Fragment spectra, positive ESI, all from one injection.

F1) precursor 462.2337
strong (>30%): 85.029 [C4H5O2+] 227.128 [C12H19O4+] 243.089 [C14H13NO3+•] 462.235 [precursor]
medium (5-30%): 97.101 [C7H13+] 113.026 170.060 [C11H8NO+] 190.987 225.080 245.105 [C14H15NO3+•] 261.104 267.091 285.103 287.125 293.080 303.111 319.060 361.083
Result: Tentative composition C21H36NO10+. A better scan would help confirm this. Retention 3.4 min.

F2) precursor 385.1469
strong (>30%): 133.101 [C10H13+] 137.096 [C9H13O+] 209.114 [C10H18NaO3+] 245.117 [C15H17O3+] 263.127 [C15H19O4+]
medium (5-30%): 119.085 [C9H11+] 130.065 137.060 [C8H9O2+] 149.133 [C11H17+] 170.059 191.140 [C11H20NaO+] 203.108 211.131 [C12H19O3+] 217.123 246.048 246.121 264.130 383.193
Result: Tentative composition C16H26NaO9+. A better scan would help confirm this. Retention 3.4 min.

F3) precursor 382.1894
strong (>30%): 125.096 [C8H13O+] 203.109 [C10H19O2S+]
medium (5-30%): 83.086 [C6H11+] 97.101 [C7H13+] 107.086 [C8H11+] 126.100 133.101 [C10H13+] 135.115 137.095 [C9H13O+] 143.106 [C8H15O2+] 147.116 [C11H15+] 204.114 269.189 298.144 346.167 [C16H28NO5S+] 364.178 [C16H30NO6S+] 380.208
weak (<5%): 382.189 [precursor]
Result: Tentative composition C16H32NO7S+. Retention 3.5 min.

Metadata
Organism or sample type: Homo sapiens
Instrument: impact
Method: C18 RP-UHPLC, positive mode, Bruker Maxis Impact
Material: Urine
Clinical group: type 1 diabetes
Project: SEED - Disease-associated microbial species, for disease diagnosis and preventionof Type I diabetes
